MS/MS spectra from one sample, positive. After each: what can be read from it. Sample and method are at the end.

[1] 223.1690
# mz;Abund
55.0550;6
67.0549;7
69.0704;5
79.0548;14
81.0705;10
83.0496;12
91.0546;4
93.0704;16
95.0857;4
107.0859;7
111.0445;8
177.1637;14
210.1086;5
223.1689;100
Likely formula C14H22O2 ([M+H]+, ion C14H23O2+). Estimated probability 0.70. Eluted at 4.1 min.
Annotated peaks: m/z 55.0550 C4H7+ | m/z 67.0549 C5H7+ | m/z 69.0704 C5H9+ | m/z 79.0548 C6H7+ | m/z 81.0705 C6H9+ | m/z 83.0496 C5H7O+ | m/z 91.0546 C7H7+ | m/z 93.0704 C7H9+ | m/z 95.0857 C7H11+ | m/z 107.0859 C8H11+ | m/z 111.0445 C6H7O2+ | m/z 177.1637 C13H21+ loss of CH2O2 | m/z 223.1689 precursor

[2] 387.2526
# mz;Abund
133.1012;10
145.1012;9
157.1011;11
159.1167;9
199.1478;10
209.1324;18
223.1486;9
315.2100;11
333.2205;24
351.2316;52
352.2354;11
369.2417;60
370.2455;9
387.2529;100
Composition C24H35O4+; not identified further. Estimated probability 1.00. Eluted at 4.1 min.
Annotated peaks: m/z 133.1012 C10H13+ | m/z 145.1012 C11H13+ | m/z 157.1011 C12H13+ | m/z 159.1167 C12H15+ | m/z 199.1478 C15H19+ | m/z 209.1324 C16H17+ | m/z 223.1486 C17H19+ | m/z 351.2316 C24H31O2+ loss of 2 H2O | m/z 387.2529 precursor

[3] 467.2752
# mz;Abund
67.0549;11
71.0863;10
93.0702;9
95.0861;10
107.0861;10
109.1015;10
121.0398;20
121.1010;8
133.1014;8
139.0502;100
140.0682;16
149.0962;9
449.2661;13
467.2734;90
Best ion formula, uncertain: C24H39N2O7+. A better scan would help confirm this. Estimated probability 0.75. Eluted at 4.1 min.
Annotated peaks: m/z 67.0549 C5H7+ | m/z 71.0863 C5H11+ | m/z 93.0702 C7H9+ | m/z 95.0861 C7H11+ | m/z 107.0861 C8H11+ | m/z 109.1015 C8H13+ | m/z 121.0398 C6H5N2O+ | m/z 121.1010 C9H13+ | m/z 133.1014 C10H13+ | m/z 139.0502 C6H7N2O2+ | m/z 149.0962 C10H13O+ | m/z 449.2661 C24H37N2O6+ loss of H2O | m/z 467.2734 precursor

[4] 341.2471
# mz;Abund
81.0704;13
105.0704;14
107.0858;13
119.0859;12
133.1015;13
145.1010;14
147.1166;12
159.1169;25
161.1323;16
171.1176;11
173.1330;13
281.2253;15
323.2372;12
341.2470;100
Likely formula C23H36O4 ([M+H-2H2O]+, ion C23H33O2+). Estimated probability 0.83. Eluted at 4.1 min.
Annotated peaks: m/z 81.0704 C6H9+ | m/z 105.0704 C8H9+ | m/z 107.0858 C8H11+ | m/z 119.0859 C9H11+ | m/z 133.1015 C10H13+ | m/z 145.1010 C11H13+ | m/z 147.1166 C11H15+ | m/z 159.1169 C12H15+ | m/z 161.1323 C12H17+ | m/z 171.1176 C13H15+ | m/z 173.1330 C13H17+ | m/z 323.2372 C23H31O+ loss of H2O | m/z 341.2470 precursor

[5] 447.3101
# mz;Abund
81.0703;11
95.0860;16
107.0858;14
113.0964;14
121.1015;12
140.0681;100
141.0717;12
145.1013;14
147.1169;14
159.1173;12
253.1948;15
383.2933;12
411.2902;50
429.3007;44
Composition C27H43O5+; not identified further. Estimated probability 0.98. Eluted at 4.1 min.
Annotated peaks: m/z 81.0703 C6H9+ | m/z 95.0860 C7H11+ | m/z 107.0858 C8H11+ | m/z 113.0964 C7H13O+ | m/z 121.1015 C9H13+ | m/z 145.1013 C11H13+ | m/z 147.1169 C11H15+ | m/z 159.1173 C12H15+ | m/z 253.1948 C19H25+ | m/z 411.2902 C27H39O3+ loss of 2 H2O | m/z 429.3007 C27H41O4+ loss of H2O

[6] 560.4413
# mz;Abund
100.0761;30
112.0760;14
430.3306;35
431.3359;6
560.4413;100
Likely formula C33H57N3O4 ([M+H]+, ion C33H58N3O4+). Estimated probability 0.77. Eluted at 4.1 min.
Annotated peaks: m/z 100.0761 C5H10NO+ | m/z 112.0760 C6H10NO+ | m/z 560.4413 precursor
Possible structures for C33H57N3O4 [M+H]+ (probability): CC(=O)NCCCCNCCCNC(=O)CC=C(C)C1CCC2C3C(O)CC4CC(O)CCC4(C)C3CCC12C (in silico), p=17% | not listed, p=83%

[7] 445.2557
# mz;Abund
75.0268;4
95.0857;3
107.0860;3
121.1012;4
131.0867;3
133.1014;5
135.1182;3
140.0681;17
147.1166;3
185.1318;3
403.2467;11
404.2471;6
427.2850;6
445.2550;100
Best ion formula, uncertain: C24H38NaO6+. A better scan would help confirm this. Eluted at 4.1 min.

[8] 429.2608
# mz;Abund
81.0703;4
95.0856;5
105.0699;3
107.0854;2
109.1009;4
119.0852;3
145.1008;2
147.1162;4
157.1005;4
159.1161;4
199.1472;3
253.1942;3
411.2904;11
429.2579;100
Small ions: 119.0852 C9H11+, 109.1009 C8H13+, 107.0854 C8H11+, 105.0699 C8H9+, 95.0856 C7H11+, 81.0703 C6H9+. Eluted at 4.1 min.

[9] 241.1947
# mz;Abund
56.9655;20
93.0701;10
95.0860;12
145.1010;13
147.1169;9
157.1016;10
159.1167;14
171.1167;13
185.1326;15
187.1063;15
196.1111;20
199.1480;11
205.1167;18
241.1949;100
Best ion formula, uncertain: C18H25+. Estimated probability 0.82. Eluted at 4.2 min.
Annotated peaks: m/z 93.0701 C7H9+ | m/z 95.0860 C7H11+ | m/z 145.1010 C11H13+ loss of C7H12 | m/z 147.1169 C11H15+ loss of C7H10 | m/z 157.1016 C12H13+ loss of C6H12 | m/z 159.1167 C12H15+ loss of C6H10 | m/z 171.1167 C13H15+ loss of C5H10 | m/z 185.1326 C14H17+ loss of C4H8 | m/z 199.1480 C15H19+ loss of C3H6 | m/z 241.1949 precursor

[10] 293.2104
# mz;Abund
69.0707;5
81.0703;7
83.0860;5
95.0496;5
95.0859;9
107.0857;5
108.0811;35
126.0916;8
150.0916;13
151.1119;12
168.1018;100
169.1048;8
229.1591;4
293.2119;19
Composition C18H29O3+; not identified further. Much of the strong signal is not assigned to this ion. Eluted at 4.2 min.

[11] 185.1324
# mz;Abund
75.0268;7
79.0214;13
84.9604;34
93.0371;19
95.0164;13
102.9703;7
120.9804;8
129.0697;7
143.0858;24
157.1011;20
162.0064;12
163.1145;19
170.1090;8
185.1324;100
Composition C14H17+; not identified further. Eluted at 4.2 min.

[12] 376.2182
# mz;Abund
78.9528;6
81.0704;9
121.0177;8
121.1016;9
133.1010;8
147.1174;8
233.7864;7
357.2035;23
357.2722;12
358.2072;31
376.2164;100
Best ion formula, uncertain: C20H32NaO5+. The selected precursor is its M+1 isotope peak. Eluted at 4.2 min.

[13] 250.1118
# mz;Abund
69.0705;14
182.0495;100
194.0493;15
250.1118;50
Tentatively N-(3-methylbut-2-enyl)-2-methylsulfanyl-7H-purin-6-amine, CSc1nc(NCC=C(C)C)c2[nH]cnc2n1 (C11H15N5S, [M+H]+). Estimated probability 0.62. Eluted at 4.2 min.
Annotated peaks: m/z 69.0705 C5H9+ | m/z 182.0495 C6H8N5S+ loss of C5H8 | m/z 194.0493 C7H8N5S+ loss of C4H8 | m/z 250.1118 precursor
Possible structures for C11H15N5S [M+H]+ (probability): N-(3-methylbut-2-enyl)-2-methylsulfanyl-7H-purin-6-amine, CSc1nc(NCC=C(C)C)c2[nH]cnc2n1, p=62% | not listed, p=38%

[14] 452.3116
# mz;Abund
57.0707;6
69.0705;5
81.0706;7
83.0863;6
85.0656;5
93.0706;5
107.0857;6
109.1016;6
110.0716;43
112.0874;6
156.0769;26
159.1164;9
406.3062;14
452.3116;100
Likely formula C24H41N3O5 ([M+H]+, ion C24H42N3O5+). Class: Carboxylic acids and derivatives. Estimated probability 0.85. Eluted at 4.2 min.
Annotated peaks: m/z 57.0707 C4H9+ | m/z 69.0705 C5H9+ | m/z 81.0706 C6H9+ | m/z 83.0863 C6H11+ | m/z 85.0656 C5H9O+ | m/z 93.0706 C7H9+ | m/z 107.0857 C8H11+ | m/z 109.1016 C8H13+ | m/z 110.0716 C5H8N3+ | m/z 112.0874 C5H10N3+ | m/z 156.0769 C6H10N3O2+ | m/z 159.1164 C12H15+ | m/z 406.3062 C23H40N3O3+ loss of CH2O2 | m/z 452.3116 precursor
Possible structures for C24H41N3O5 [M+H]+ (probability): O=C(O)CCCCCCCCCCCCCCCCC(=O)NC(Cc1cnc[nH]1)C(=O)O (in silico), p=9% | O=C(CCCCCCCC1OC1CCCCCCCCO)NC(Cc1cnc[nH]1)C(=O)O (in silico), p=5% | not listed, p=86%

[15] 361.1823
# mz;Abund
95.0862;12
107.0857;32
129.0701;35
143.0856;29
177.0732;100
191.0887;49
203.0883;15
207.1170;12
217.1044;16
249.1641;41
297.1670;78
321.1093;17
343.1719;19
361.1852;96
Neutral losses: H2O to 343.1719, CH2O2 + H2O to 297.1670. Small ions: 143.0856 C11H11+, 129.0701 C10H9+, 107.0857 C8H11+, 95.0862 C7H11+. Formula candidates: C21H29O3S+, score 0.12. Eluted at 4.2 min.

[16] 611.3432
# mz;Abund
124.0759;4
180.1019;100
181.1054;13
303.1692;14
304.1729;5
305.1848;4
Best ion formula, uncertain: C33H47N4O7+. Estimated probability 0.88. Eluted at 4.2 min.
Annotated peaks: m/z 124.0759 C7H10NO+ | m/z 180.1019 C10H14NO2+

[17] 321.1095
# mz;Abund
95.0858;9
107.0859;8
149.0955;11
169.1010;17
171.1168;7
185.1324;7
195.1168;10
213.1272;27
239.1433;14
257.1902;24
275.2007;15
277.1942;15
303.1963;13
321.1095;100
Likely formula C18H18O4 ([M+Na]+, ion C18H18NaO4+). A better scan would help confirm this. Estimated probability 0.76. Eluted at 4.2 min.
Annotated peaks: m/z 95.0858 C7H11+ | m/z 107.0859 C8H11+ | m/z 149.0955 C10H13O+ | m/z 169.1010 C13H13+ | m/z 171.1168 C13H15+ | m/z 185.1324 C14H17+ | m/z 195.1168 C15H15+ | m/z 213.1272 C15H17O+ | m/z 321.1095 precursor
Possible structures for C18H18O4 [M+Na]+ (probability): metochalcone, COc1ccc(C=CC(=O)c2ccc(OC)cc2OC)cc1, p=35% | 5,7-dimethoxy-8-methyl-2-phenyl-2,3-dihydrochromen-4-one, COc1cc(OC)c2c(c1C)OC(c1ccccc1)CC2=O, p=5% | not listed, p=60%

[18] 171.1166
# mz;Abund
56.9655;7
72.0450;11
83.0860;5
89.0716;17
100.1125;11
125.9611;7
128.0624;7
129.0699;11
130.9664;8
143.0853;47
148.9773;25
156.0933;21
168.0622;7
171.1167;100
Composition C13H15+; not identified further. A better scan would help confirm this. Eluted at 4.3 min.

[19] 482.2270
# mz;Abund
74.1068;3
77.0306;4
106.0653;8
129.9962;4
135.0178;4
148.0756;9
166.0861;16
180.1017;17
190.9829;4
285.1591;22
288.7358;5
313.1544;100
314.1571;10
Small ions: 148.0756 C9H10NO+, 106.0653 C7H8N+. Eluted at 4.3 min.

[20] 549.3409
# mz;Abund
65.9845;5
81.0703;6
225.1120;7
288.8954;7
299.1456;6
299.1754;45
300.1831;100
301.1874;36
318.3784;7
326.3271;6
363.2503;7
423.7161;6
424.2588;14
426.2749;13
Likely formula C32H44N4O4 ([M+H]+, ion C32H45N4O4+). A better scan would help confirm this. Estimated probability 0.73. Eluted at 4.3 min.
Annotated peaks: m/z 81.0703 C6H9+ | m/z 225.1120 C12H17O4+ | m/z 299.1754 C18H23N2O2+ | m/z 300.1831 C18H24N2O2+• | m/z 424.2588 C25H34N3O3+ | m/z 426.2749 C25H36N3O3+

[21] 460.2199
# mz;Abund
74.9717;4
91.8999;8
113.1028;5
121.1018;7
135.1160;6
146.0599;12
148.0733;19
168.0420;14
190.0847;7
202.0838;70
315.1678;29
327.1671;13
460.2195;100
Best ion formula, uncertain: C25H31N3NaO4+. Estimated probability 0.66. Eluted at 4.3 min.
Annotated peaks: m/z 121.1018 C9H13+ | m/z 146.0599 C9H8NO+ | m/z 148.0733 C7H11NNaO+ | m/z 168.0420 C9H7NNaO+ | m/z 190.0847 C9H13NNaO2+ | m/z 202.0838 C10H13NNaO2+ | m/z 315.1678 C16H24N2NaO3+ | m/z 460.2195 precursor

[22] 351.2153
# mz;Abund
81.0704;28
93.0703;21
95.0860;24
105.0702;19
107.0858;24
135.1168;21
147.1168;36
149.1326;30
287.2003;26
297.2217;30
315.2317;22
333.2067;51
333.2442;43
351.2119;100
Neutral losses: CH2O2 + H2O to 287.2003. Small ions: 149.1326 C11H17+, 147.1168 C11H15+, 135.1168 C10H15+, 107.0858 C8H11+, 105.0702 C8H9+, 95.0860 C7H11+, 93.0703 C7H9+, 81.0704 C6H9+. Eluted at 4.3 min.

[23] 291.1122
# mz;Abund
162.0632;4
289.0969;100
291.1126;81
Formula candidates: C18H15N2O2+, score 0.71. If right, neutral C18H14N2O2, [M+H]+. Eluted at 4.4 min.

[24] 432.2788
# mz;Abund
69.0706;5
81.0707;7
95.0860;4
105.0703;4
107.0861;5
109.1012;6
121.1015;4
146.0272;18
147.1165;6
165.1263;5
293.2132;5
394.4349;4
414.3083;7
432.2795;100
Small ions: 121.1015 C9H13+, 109.1012 C8H13+, 107.0861 C8H11+, 105.0703 C8H9+, 95.0860 C7H11+. Eluted at 4.4 min.

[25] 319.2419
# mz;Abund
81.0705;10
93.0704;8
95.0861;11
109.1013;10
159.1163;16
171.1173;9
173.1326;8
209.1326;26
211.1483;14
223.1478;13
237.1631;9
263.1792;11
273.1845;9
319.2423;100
Best ion formula, uncertain: C24H31+. Estimated probability 0.53. Eluted at 4.4 min.
Annotated peaks: m/z 81.0705 C6H9+ | m/z 93.0704 C7H9+ | m/z 95.0861 C7H11+ | m/z 109.1013 C8H13+ | m/z 159.1163 C12H15+ | m/z 171.1173 C13H15+ | m/z 173.1326 C13H17+ | m/z 209.1326 C16H17+ | m/z 211.1483 C16H19+ | m/z 223.1478 C17H19+ loss of C7H12 | m/z 263.1792 C20H23+ loss of C4H8 | m/z 319.2423 precursor

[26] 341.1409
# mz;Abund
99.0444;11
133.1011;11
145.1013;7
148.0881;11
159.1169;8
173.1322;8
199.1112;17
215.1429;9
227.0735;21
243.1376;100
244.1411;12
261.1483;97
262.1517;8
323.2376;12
Small ions: 173.1322 C13H17+, 159.1169 C12H15+, 145.1013 C11H13+, 133.1011 C10H13+, 99.0444 C5H7O2+. Eluted at 4.4 min.

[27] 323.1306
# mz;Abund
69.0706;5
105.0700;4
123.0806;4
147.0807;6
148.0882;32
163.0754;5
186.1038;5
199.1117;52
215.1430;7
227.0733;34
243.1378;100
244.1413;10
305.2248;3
Formula candidates: C17H23O4S+, score 0.69. If right, neutral C17H22O4S, [M+H]+. Assuming C17H23O4S+: fragment formulas: 243.1378 C16H19O2+, 227.0733 C11H15O3S+, 215.1430 C15H19O+, 199.1117 C14H15O+, 163.0754 C10H11O2+, 147.0807 C10H11O+, 69.0706 C5H9+. Eluted at 4.4 min.

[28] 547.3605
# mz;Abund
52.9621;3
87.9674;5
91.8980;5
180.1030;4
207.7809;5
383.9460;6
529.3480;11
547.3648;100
Best ion formula, uncertain: C30H52NaO7+. A better scan would help confirm this. Eluted at 4.4 min.

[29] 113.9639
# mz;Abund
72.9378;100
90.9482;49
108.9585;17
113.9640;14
Likely iron adduct ion: FeC2H4NO+. Estimated probability 0.97. Eluted at 4.4 min.

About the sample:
Organism or sample type: Rattus norvegicus
Acquired on: Q Exactive
Study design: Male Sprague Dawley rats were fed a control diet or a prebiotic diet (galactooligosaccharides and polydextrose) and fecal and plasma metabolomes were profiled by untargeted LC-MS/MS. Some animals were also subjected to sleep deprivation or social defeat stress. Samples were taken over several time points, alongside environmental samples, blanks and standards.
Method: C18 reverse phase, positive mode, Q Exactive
Strain: Sprague Dawley
Latitude and longitude as deposited: 42.06 N, 87.67 W
Time: time point 2
Treatment: prebiotic diet (GOS and polydextrose)
Extract: methanol-water methanol-water (1:1)
Material: feces
Study: ONR Primary - Stool and Plasma
Keywords: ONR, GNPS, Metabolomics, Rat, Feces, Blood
